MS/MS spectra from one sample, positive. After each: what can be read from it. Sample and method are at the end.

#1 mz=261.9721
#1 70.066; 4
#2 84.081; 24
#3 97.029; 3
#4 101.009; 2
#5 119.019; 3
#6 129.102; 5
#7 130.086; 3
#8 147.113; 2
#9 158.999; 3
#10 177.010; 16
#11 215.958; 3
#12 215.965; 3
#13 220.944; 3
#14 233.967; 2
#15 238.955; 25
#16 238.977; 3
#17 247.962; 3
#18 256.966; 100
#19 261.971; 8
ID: Reads as inorganic or metal-containing ion. Energy setting: 27.5.

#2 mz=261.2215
#1 67.055; 20 C5H7+
#2 69.071; 8 C5H9+
#3 79.055; 19 C6H7+
#4 81.071; 16 C6H9+
#5 91.055; 16 C7H7+
#6 93.071; 21 C7H9+
#7 95.086; 15 C7H11+
#8 105.070; 11 C8H9+
#9 107.086; 12 C8H11+
#10 119.086; 7 C9H11+
#11 121.102; 23 C9H13+
#12 131.086; 25 C10H11+
#13 133.102; 9 C10H13+
#14 135.117; 12 C10H15+
#15 145.101; 17 C11H13+
#16 147.117; 8 C11H15+
#17 149.096; 9 C10H13O+
#18 159.117; 11 C12H15+
#19 173.133; 11 C13H17+ loss of C5H12O
#20 177.164; 9 C13H21+ loss of C5H8O
#21 243.211; 52 C18H27+ loss of H2O
#22 261.221; 100 C18H29O+ precursor
ID: A weak lead: FA 18:3, C18H30O2, [M+H-H2O]+. Energy setting: 27.5.

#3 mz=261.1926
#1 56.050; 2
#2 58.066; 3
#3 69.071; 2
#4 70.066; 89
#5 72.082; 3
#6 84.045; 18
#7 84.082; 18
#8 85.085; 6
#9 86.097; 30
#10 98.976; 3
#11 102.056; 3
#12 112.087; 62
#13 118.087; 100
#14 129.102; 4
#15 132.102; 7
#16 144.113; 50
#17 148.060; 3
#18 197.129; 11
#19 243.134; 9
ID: Low-mass fragments fit 144.113 C6H14N3O+, 132.102 C6H14NO2+, 118.087 C5H12NO2+, 112.087 C5H10N3+, 86.097 C5H12N+. Often a marker: 86.097 (leucine or isoleucine immonium); isomers are possible. No formula scored well. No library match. Energy setting: 27.5.

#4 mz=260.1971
#1 56.050; 3
#2 72.082; 12 C4H10N+
#3 84.045; 7 C4H6NO+
#4 84.081; 100 C5H10N+
#5 86.097; 27 C5H12N+
#6 101.108; 3
#7 129.102; 15 C6H13N2O+
#8 130.050; 15 C5H8NO3+
#9 130.086; 6 C6H12NO2+
#10 143.118; 8 C7H15N2O+
#11 147.077; 19 C5H11N2O3+
#12 147.113; 11 C6H15N2O2+
#13 171.113; 3
#14 243.171; 8 C12H23N2O3+ loss of NH3
#15 260.198; 26 C12H26N3O3+ precursor
ID: Likely H-Lys-Leu-OH, CC(C)CC(NC(=O)C(N)CCCCN)C(=O)O or a close isomer (C12H25N3O3, [M+H]+). Energy setting: 27.5.
Candidates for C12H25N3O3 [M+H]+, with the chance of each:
  Lysyl-Isoleucine, CCC(C)C(NC(=O)C(N)CCCCN)C(=O)O: 9%
  isoleucyl-lysine, CCC(C)C(N)C(=O)NC(CCCCN)C(=O)O: 5%
  H-Lys-Leu-OH, CC(C)CC(NC(=O)C(N)CCCCN)C(=O)O: 5%
  6-amino-2-(2-aminohexanoylamino)hexanoic acid, CCCCC(N)C(=O)NC(CCCCN)C(=O)O: 3%
  none of these: 78%

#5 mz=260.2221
#1 56.050; 8 C3H6N+
#2 57.071; 10 C4H9+
#3 71.086; 3 C5H11+
#4 74.061; 21 C3H8NO+
#5 85.102; 2
#6 88.076; 54 C4H10NO+
#7 102.055; 4 C4H8NO2+
#8 120.066; 5 C4H10NO3+
#9 214.217; 27 C13H28NO+ loss of CH2O2
#10 242.212; 3 C14H28NO2+ loss of H2O
#11 260.222; 100 C14H30NO3+ precursor
ID: Likely formula C14H29NO3 ([M+H]+, ion C14H30NO3+). Energy setting: 27.5.
Candidates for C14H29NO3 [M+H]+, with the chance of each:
  CCCCCCCCCCN(CCO)CC(=O)O (in silico): 7%
  CCCCCCCCCCNC(C(=O)O)C(C)O: 4%
  none of these: 89%

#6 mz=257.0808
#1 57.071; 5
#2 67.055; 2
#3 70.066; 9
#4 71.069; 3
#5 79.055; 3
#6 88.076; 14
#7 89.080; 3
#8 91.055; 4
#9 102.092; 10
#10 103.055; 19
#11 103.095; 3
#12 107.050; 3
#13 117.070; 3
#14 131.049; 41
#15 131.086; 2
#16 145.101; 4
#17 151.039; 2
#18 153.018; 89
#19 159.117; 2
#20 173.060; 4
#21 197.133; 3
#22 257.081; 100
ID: Low-mass fragments fit 103.055 C8H7+, 102.092 C5H12NO+, 88.076 C4H10NO+. No formula scored well. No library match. Energy setting: 27.5.

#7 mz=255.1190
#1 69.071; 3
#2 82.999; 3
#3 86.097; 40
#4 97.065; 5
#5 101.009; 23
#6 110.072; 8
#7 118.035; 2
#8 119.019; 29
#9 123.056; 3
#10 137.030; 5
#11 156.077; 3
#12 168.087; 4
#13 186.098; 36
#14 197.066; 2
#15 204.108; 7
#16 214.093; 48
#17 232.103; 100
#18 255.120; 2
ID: Low-mass fragments fit 110.072 C5H8N3+, 97.065 C6H9O+. No formula scored well. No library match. Energy setting: 27.5.

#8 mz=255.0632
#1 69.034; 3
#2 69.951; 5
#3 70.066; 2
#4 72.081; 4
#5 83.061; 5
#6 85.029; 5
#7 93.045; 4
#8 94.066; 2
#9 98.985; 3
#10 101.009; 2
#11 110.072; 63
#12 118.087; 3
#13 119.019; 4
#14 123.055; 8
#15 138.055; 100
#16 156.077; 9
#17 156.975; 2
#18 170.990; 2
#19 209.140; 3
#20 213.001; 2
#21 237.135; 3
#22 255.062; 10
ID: Low-mass fragments fit 138.055 C7H8NO2+, 123.055 C6H7N2O+, 110.072 C5H8N3+. Often a marker: 110.072 (histidine immonium); isomers are possible. No formula scored well. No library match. Energy setting: 27.5.

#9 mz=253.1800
#1 55.055; 16 C4H7+
#2 67.055; 12 C5H7+
#3 69.071; 29 C5H9+
#4 81.071; 61 C6H9+
#5 83.050; 28 C5H7O+
#6 93.070; 17 C7H9+
#7 95.086; 45 C7H11+
#8 98.985; 63
#9 105.070; 54 C8H9+
#10 107.086; 17 C8H11+
#11 111.117; 22 C8H15+
#12 119.086; 24 C9H11+
#13 121.101; 16 C9H13+
#14 129.055; 37 C6H9O3+
#15 133.101; 15 C10H13+
#16 137.133; 24 C10H17+
#17 161.133; 100 C12H17+ loss of C3H8O3
#18 179.143; 24 C12H19O+ loss of C3H6O2
#19 189.164; 12 C14H21+ loss of CH2O2 + H2O
#20 217.159; 17 C15H21O+ loss of 2 H2O
#21 235.169; 41 C15H23O2+ loss of H2O
#22 253.180; 27 C15H25O3+ precursor
ID: Likely formula C15H24O3 ([M+H]+, ion C15H25O3+). Energy setting: 27.5.

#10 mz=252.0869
#1 87.008; 3
#2 103.055; 7 C8H7+
#3 118.065; 8 C8H8N+
#4 120.081; 100 C8H10N+ phenylalanine immonium
#5 146.060; 17 C9H8NO+
#6 166.086; 2
#7 188.071; 18 C11H10NO2+ loss of CH2O2 + H2O
#8 206.081; 72 C11H12NO3+ loss of CH2O2
ID: [M+H]+ of C12H13NO5, probably n-carboxyacetyl-d-phenylalanine, O=C(O)CC(=O)NC(Cc1ccccc1)C(=O)O. Energy setting: 27.5.
Candidates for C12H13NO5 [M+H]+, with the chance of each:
  n-carboxyacetyl-d-phenylalanine, O=C(O)CC(=O)NC(Cc1ccccc1)C(=O)O: 75%
  none of these: 25%

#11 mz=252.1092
#1 117.055; 2
#2 136.062; 100 C5H6N5+
#3 252.109; 3 C10H14N5O3+ precursor
ID: [M+H]+ of C10H13N5O3; best candidate, uncertain: Deoxyadenosine, Nc1ncnc2c1ncn2C1CC(O)C(CO)O1. Energy setting: 27.5.
Candidates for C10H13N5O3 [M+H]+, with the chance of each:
  Deoxyadenosine, Nc1ncnc2c1ncn2C1CC(O)C(CO)O1: 56%
  5'-deoxyadenosine, CC1OC(n2cnc3c(N)ncnc32)C(O)C1O: 5%
  none of these: 39%

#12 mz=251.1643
#1 55.055; 7 C4H7+
#2 67.055; 23 C5H7+
#3 69.071; 8 C5H9+
#4 79.055; 29 C6H7+
#5 81.071; 31 C6H9+
#6 91.055; 43 C7H7+
#7 93.070; 17 C7H9+
#8 95.050; 6 C6H7O+
#9 95.086; 13 C7H11+
#10 98.985; 100
#11 105.070; 32 C8H9+
#12 107.050; 10 C7H7O+
#13 107.086; 9 C8H11+
#14 109.065; 7 C7H9O+
#15 117.070; 12 C9H9+
#16 119.086; 25 C9H11+
#17 131.086; 22 C10H11+
#18 133.101; 7 C10H13+
#19 145.101; 7 C11H13+
#20 163.039; 6
#21 174.992; 5
#22 233.154; 27 C15H21O2+ loss of H2O
ID: Composition C15H23O3+; not identified further. Energy setting: 27.5.

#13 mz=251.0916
#1 72.082; 5
#2 97.065; 7 C6H9O+
#3 98.985; 41
#4 128.062; 7
#5 129.070; 27 C10H9+
#6 131.086; 5 C10H11+
#7 144.057; 5
#8 146.073; 5
#9 155.049; 7 C11H7O+ loss of C2H8O4
#10 157.065; 8 C11H9O+ loss of C2H6O4
#11 158.073; 7
#12 160.052; 5
#13 163.039; 7 C9H7O3+ loss of C4H8O2
#14 172.052; 7
#15 174.068; 45 C11H10O2+•
#16 175.076; 15 C11H11O2+ loss of C2H4O3
#17 187.075; 36 C12H11O2+ loss of CH2O2 + H2O
#18 189.091; 40 C12H13O2+ loss of CH2O3
#19 205.050; 6 C11H9O4+ loss of C2H6O
#20 215.070; 20 C13H11O3+ loss of 2 H2O
#21 233.081; 100 C13H13O4+ loss of H2O
#22 234.121; 7
ID: Likely formula C13H14O5 ([M+H]+, ion C13H15O5+). Energy setting: 27.5.
Candidates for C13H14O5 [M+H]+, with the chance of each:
  Citrinin, CC1=C2C(=COC(C)C2C)C(=O)C(C(=O)O)=C1O: 34%
  none of these: 66%

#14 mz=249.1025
#1 59.050; 1
#2 72.082; 2
#3 81.070; 1
#4 91.055; 16 C7H7+
#5 105.071; 1
#6 132.044; 2
#7 143.060; 4 C9H7N2+
#8 171.055; 67 C10H7N2O+ loss of C6H6
#9 178.050; 2
#10 189.165; 2
#11 232.097; 2
#12 249.103; 100 C16H13N2O+ precursor
ID: Likely formula C16H12N2O ([M+H]+, ion C16H13N2O+). Energy setting: 27.5.

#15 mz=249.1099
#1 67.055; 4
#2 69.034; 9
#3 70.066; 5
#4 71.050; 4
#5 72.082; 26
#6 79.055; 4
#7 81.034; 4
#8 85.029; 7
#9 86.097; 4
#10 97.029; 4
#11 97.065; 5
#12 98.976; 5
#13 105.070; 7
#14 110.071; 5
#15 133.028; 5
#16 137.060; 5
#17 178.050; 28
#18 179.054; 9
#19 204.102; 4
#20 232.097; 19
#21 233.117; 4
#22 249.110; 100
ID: Low-mass fragments fit 137.060 C8H9O2+, 110.071 C5H8N3+, 105.070 C8H9+, 97.065 C6H9O+, 97.029 C5H5O2+, 86.097 C5H12N+, 81.034 C5H5O+, 79.055 C6H7+, 71.050 C4H7O+, 70.066 C4H8N+, 67.055 C5H7+. Often a marker: 110.071 (histidine immonium), 70.066 (proline immonium); isomers are possible. No formula scored well. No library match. Energy setting: 27.5.

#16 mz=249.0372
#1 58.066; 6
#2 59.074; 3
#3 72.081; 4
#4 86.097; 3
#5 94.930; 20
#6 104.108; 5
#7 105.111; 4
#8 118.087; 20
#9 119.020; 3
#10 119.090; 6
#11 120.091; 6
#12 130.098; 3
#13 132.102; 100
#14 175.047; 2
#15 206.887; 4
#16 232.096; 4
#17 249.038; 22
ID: No formula scored well. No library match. Energy setting: 27.5.

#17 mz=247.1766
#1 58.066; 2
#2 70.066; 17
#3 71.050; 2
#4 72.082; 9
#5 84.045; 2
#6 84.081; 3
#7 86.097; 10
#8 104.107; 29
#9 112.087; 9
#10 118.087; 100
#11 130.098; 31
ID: Candidate ion formulas, none certain: C10H23N4O3+, score 0.61. If right, neutral C10H22N4O3, [M+H]+. Assuming C10H23N4O3+: main product ions: 130.098 C5H12N3O+, 118.087 C5H12NO2+, 112.087 C5H10N3+, 104.107 C5H14NO+, 86.097 C5H12N+, 72.082 C4H10N+, 70.066 C4H8N+. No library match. Energy setting: 27.5.

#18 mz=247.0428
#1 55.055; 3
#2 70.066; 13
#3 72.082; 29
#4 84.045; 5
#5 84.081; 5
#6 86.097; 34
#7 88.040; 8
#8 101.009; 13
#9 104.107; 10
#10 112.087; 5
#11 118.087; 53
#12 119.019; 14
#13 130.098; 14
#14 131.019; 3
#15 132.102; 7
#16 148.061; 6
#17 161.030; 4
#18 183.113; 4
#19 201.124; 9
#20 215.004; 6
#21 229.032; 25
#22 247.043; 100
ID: Neutral losses: H2O to 229.032. Low-mass fragments fit 88.040 C3H6NO2+, 84.045 C4H6NO+. No formula scored well. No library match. Energy setting: 27.5.

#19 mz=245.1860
#1 86.097; 100 C5H12N+
#2 132.102; 3
#3 245.186; 7 C12H25N2O3+ precursor
ID: [M+H]+ of C12H24N2O3; a weak lead is Leucylleucine, CC(C)CC(N)C(=O)NC(CC(C)C)C(=O)O or something close to it. Class: Carboxylic acids and derivatives. Energy setting: 27.5.
Candidates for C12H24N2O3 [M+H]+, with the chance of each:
  Leucylleucine, CC(C)CC(N)C(=O)NC(CC(C)C)C(=O)O: 53%
  H-Leu-Ile-OH, CCC(C)C(NC(=O)C(N)CC(C)C)C(=O)O: 7%
  H-Ile-Leu-OH, CCC(C)C(N)C(=O)NC(CC(C)C)C(=O)O: 4%
  none of these: 36%

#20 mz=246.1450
#1 69.071; 44 C5H9+
#2 70.030; 18 C3H4NO+
#3 70.066; 10 C4H8N+
#4 84.082; 16 C5H10N+
#5 85.040; 17 C3H5N2O+
#6 86.097; 83 C5H12N+
#7 87.056; 69 C3H7N2O+
#8 98.024; 21 C4H4NO2+
#9 110.024; 63 C5H4NO2+
#10 113.108; 40 C6H13N2+
#11 124.039; 11 C6H6NO2+
#12 132.102; 23 C6H14NO2+
#13 141.102; 88 C7H13N2O+
#14 143.118; 28 C7H15N2O+
#15 155.118; 10 C8H15N2O+ loss of C2H5NO3
#16 166.086; 80 C9H12NO2+ loss of CH8N2O2
#17 183.113; 11 C9H15N2O2+ loss of CH5NO2
#18 187.108; 61 C8H15N2O3+ loss of C2H5NO
#19 200.140; 29 C9H18N3O2+ loss of CH2O2
#20 212.092; 100
#21 229.118; 59 C10H17N2O4+ loss of NH3
#22 246.142; 12 C10H20N3O4+ precursor
ID: Likely formula C10H19N3O4 ([M+H]+, ion C10H20N3O4+). Class: Carboxylic acids and derivatives. Energy setting: 27.5.
Candidates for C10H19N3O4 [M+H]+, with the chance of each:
  Asparaginyl-Isoleucine, CCC(C)C(NC(=O)C(N)CC(N)=O)C(=O)O: 18%
  Asn-Leu, CC(C)CC(NC(=O)C(N)CC(N)=O)C(=O)O: 4%
  none of these: 78%

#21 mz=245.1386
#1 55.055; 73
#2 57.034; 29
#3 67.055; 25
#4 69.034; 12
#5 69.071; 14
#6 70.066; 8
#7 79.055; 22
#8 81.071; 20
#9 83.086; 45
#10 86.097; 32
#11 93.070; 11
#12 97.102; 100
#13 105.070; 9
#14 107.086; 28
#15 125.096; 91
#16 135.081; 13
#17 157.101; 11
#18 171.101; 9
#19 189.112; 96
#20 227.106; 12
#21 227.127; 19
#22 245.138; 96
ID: Neutral losses: H2O to 227.127, C6H10O5 to 83.086. Low-mass fragments fit 125.096 C8H13O+, 107.086 C8H11+, 97.102 C7H13+, 93.070 C7H9+, 86.097 C5H12N+, 83.086 C6H11+, 81.071 C6H9+. Often a marker: 86.097 (leucine or isoleucine immonium); isomers are possible. No formula scored well. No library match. Energy setting: 27.5.

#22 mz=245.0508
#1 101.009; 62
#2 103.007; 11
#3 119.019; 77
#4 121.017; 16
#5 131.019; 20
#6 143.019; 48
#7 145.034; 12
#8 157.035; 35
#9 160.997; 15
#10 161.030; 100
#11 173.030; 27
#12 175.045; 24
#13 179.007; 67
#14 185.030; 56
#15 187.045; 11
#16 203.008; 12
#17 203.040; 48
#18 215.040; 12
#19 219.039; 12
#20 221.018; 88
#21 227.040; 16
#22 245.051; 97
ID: Neutral losses: H2O to 227.040, CH2O to 215.040, C2H2O to 203.040, C2H4O2 to 185.030. No formula scored well. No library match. Energy setting: 27.5.

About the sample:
Study organism: Bassia scoparia
Instrument: Q Exactive
Data set: Reference metabolome of Bassia scoparia, several tissues, redundant spectra removed
